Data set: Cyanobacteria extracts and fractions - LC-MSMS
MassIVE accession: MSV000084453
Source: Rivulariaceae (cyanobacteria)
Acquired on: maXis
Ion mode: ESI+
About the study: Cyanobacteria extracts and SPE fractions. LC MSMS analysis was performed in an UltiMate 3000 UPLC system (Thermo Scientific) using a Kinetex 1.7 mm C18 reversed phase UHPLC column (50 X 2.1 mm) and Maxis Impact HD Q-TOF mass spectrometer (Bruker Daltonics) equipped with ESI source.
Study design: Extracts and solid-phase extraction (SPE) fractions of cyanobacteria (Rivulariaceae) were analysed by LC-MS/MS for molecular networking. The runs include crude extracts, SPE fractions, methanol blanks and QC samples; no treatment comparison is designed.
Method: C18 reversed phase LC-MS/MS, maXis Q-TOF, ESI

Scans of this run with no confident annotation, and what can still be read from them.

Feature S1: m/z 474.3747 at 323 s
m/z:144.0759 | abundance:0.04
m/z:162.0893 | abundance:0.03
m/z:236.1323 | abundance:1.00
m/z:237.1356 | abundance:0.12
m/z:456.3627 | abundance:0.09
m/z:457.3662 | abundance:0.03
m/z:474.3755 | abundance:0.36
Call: Tentative formulas, best first: C26H53NO4P+ (92% of fragment height). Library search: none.

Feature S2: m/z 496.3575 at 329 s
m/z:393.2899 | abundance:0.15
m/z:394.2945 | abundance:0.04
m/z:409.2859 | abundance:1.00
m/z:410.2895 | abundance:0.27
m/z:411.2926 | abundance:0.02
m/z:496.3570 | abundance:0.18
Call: Tentative formulas, best first: C30H46N3O3+ (91% of fragment height). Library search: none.

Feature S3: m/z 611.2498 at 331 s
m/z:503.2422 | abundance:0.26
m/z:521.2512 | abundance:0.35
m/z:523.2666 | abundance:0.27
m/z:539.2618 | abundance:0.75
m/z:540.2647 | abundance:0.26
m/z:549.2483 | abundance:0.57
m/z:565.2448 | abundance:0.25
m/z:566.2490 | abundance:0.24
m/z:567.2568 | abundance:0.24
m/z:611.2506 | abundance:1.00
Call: Losses from the precursor: CO2 to 567.2568. Tentative formulas, best first: C31H40NaO11+ (90% of fragment height). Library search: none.
